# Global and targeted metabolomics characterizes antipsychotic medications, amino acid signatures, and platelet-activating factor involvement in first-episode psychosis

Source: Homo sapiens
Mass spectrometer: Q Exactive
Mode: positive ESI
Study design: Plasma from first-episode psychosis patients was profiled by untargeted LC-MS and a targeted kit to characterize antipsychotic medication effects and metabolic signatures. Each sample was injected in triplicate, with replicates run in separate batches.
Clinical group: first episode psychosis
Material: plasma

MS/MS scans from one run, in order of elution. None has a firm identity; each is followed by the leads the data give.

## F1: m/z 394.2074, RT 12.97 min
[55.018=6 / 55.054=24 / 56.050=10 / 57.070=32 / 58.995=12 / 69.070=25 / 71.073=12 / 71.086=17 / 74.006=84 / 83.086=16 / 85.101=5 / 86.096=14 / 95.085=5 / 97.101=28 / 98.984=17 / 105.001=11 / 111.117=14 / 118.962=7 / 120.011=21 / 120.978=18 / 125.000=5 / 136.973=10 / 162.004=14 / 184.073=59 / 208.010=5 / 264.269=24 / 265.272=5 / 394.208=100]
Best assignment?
Small ions: 111.117 C8H15+, 97.101 C7H13+, 95.085 C7H11+, 86.096 C5H12N+, 85.101 C6H13+, 83.086 C6H11+, 71.086 C5H11+, 69.070 C5H9+, 57.070 C4H9+, 56.050 C3H6N+, 55.054 C4H7+, 55.018 C3H3O+. Tentative formulas, best first: C18H36NO4S2+, score 0.31. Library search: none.

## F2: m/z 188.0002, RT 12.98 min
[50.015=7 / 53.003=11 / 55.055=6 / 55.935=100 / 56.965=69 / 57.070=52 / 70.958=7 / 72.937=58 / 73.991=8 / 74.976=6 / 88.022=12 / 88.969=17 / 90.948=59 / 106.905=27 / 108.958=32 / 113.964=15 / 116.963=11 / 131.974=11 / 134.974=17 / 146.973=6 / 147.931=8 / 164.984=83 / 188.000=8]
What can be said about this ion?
Likely inorganic or metal-containing ion. Estimated probability 0.80.

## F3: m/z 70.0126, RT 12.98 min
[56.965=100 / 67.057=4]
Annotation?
Likely inorganic or metal-containing ion. A better scan would help confirm this. Estimated probability 0.78.

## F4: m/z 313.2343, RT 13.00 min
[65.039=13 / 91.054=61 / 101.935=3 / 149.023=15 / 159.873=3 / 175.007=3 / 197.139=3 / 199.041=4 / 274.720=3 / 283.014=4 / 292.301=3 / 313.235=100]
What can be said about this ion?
Small ions: 91.054 C7H7+, 65.039 C5H5+. Formula: undetermined. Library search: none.

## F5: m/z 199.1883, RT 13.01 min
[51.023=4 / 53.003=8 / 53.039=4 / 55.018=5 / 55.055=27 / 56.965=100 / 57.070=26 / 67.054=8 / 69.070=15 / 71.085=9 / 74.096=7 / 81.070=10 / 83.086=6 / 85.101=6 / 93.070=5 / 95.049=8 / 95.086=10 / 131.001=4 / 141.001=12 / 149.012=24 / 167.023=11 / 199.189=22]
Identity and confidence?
Ion formula C12H24NO+; adduct and structure open. What was isolated is the M+1 isotope of that ion.

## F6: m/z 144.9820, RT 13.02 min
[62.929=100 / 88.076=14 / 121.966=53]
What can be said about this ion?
Likely inorganic or metal-containing ion. Estimated probability 0.80.

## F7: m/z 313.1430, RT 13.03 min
[65.039=19 = C5H5+ / 91.054=100 = C7H7+ / 92.058=6 / 149.023=30 = C8H5O3+ (C11H16O lost)]
Annotation?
[M+H]+ of C19H20O4; probably Benzyl butyl phthalate, CCCCOC(=O)c1ccccc1C(=O)OCc1ccccc1 or a near isomer. Estimated probability 0.84.
Candidates for C19H20O4 [M+H]+, with the chance of each: Benzyl butyl phthalate, CCCCOC(=O)c1ccccc1C(=O)OCc1ccccc1 (84%); none of these (16%)

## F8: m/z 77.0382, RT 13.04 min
[50.016=46 = C4H2+• / 51.023=100 = C4H3+ (C2H2 lost) / 53.003=5 / 53.039=12 / 77.038=18 = C6H5+ precursor]
Which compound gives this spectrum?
Best ion formula, uncertain: C6H5+. Estimated probability 0.67.
Candidates for C6H6O [M+H-H2O]+, with the chance of each: Phenol, Oc1ccccc1 (39%); none of these (61%)

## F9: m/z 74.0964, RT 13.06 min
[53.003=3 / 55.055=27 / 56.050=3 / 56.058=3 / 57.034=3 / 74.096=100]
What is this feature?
Best ion formula, uncertain: C4H12N+.

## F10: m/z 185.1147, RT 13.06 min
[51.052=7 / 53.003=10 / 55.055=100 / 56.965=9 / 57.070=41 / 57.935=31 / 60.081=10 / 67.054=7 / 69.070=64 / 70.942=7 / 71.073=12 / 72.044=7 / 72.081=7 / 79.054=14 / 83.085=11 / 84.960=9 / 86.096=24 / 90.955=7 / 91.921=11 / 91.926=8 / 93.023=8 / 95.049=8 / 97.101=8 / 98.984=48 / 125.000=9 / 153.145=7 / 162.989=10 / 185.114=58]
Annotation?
Small ions: 60.081 C3H10N+, 57.070 C4H9+. Formula: undetermined. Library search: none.

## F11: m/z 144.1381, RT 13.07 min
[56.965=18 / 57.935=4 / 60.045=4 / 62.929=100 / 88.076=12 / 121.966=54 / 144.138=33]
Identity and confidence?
Ion formula C8H18NO+; adduct and structure open. A better scan would help confirm this. Much of the strong signal is not assigned to this ion.

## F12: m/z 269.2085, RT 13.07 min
[53.003=7 / 55.055=26 = C4H7+ / 55.935=6 / 57.070=100 = C4H9+ / 57.935=33 / 58.073=17 / 67.054=43 = C5H7+ / 68.058=7 / 69.070=21 = C5H9+ / 71.086=56 = C5H11+ (C9H19NaO3 lost) / 72.089=8 / 72.937=7 / 81.070=32 = C6H9+ (C8H21NaO3 lost) / 82.073=6 / 83.085=19 = C6H11+ (C8H19NaO3 lost) / 85.101=19 = C6H13+ (C8H17NaO3 lost) / 86.105=6 / 90.948=6 / 95.085=41 = C7H11+ (C7H19NaO3 lost) / 96.089=8 / 97.101=18 = C7H13+ (C7H17NaO3 lost) / 109.101=8 = C8H13+ (C6H17NaO3 lost) / 110.105=5 / 116.964=6 / 164.984=16 / 188.001=38 / 190.001=29 / 269.209=100 = C14H30NaO3+ precursor]
Which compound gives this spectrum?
Ion C14H30NaO3+, likely [M+Na]+ of C14H30O3; structure open. Estimated probability 0.75.
Candidates for C14H30O3 [M+Na]+, with the chance of each: 2-(2-decoxyethoxy)ethanol, CCCCCCCCCCOCCOCCO (7%); 1-(trioxidanyl)tetradecane, CCCCCCCCCCCCCCOOO (4%); none of these (89%)

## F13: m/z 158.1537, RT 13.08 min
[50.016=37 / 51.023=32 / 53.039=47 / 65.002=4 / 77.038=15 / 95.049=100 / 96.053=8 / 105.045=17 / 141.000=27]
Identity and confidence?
Formula: undetermined. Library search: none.

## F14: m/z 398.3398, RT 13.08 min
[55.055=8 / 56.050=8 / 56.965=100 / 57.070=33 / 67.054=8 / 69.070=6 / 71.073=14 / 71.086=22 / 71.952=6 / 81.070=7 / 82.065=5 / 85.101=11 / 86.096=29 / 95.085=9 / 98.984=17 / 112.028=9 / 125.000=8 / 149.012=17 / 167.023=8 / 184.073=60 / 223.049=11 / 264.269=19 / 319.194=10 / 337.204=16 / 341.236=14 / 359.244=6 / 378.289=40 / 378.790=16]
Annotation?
Small ions: 95.085 C7H11+, 86.096 C5H12N+, 85.101 C6H13+, 82.065 C5H8N+, 81.070 C6H9+, 71.086 C5H11+, 69.070 C5H9+, 67.054 C5H7+, 57.070 C4H9+, 56.050 C3H6N+, 55.055 C4H7+. Formula: undetermined. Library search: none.

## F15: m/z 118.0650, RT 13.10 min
[50.016=40 = C4H2+• / 51.023=80 = C4H3+ (C4H5N lost) / 53.003=5 / 53.039=42 = C4H5+ (C4H3N lost) / 58.065=17 / 65.002=6 / 77.038=21 = C6H5+ (C2H3N lost) / 95.049=88 / 96.053=4 / 105.045=14 / 118.065=100 = C8H8N+ precursor]
Annotation?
Ion formula C8H8N+; adduct and structure open. Estimated probability 0.99.

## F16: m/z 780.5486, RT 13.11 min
[55.055=9 = C4H7+ / 57.070=11 = C4H9+ / 60.081=7 = C3H10N+ / 67.054=24 = C5H7+ / 69.070=4 = C5H9+ / 71.073=21 / 71.086=4 = C5H11+ / 79.054=7 = C6H7+ / 81.070=14 = C6H9+ / 86.096=100 = C5H12N+ / 95.085=11 = C7H11+ / 98.984=6 = H4O4P+ / 125.000=31 = C2H6O4P+ / 146.982=27 / 184.073=90 = C5H15NO4P+ / 597.484=12 = C32H70O7P+ (C12H9NO lost) / 598.488=4 / 721.476=13 / 722.481=5 / 780.550=46 = C44H79NO8P+ precursor]
Annotation?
A weak lead: PC 36:5, C44H78NO8P, [M+H]+. Estimated probability 0.68.

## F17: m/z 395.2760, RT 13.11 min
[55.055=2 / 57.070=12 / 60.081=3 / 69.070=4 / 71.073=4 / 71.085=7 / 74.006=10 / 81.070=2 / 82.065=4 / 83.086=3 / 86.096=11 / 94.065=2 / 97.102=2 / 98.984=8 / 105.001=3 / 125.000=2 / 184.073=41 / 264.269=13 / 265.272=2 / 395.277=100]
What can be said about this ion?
Small ions: 97.102 C7H13+, 86.096 C5H12N+, 83.086 C6H11+, 82.065 C5H8N+, 71.085 C5H11+, 69.070 C5H9+, 60.081 C3H10N+, 57.070 C4H9+, 55.055 C4H7+. Formula: undetermined. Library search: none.

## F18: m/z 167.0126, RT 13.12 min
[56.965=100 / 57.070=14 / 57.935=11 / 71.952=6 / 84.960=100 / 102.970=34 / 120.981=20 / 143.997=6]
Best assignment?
Likely inorganic or metal-containing ion. Estimated probability 0.80.

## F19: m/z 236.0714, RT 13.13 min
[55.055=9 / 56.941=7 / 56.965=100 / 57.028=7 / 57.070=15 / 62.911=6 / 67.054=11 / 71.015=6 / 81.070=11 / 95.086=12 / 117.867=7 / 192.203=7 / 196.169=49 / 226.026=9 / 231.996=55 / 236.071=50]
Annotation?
Reads as calcium adduct ion (CaC12H15NNa+). Estimated probability 0.55.
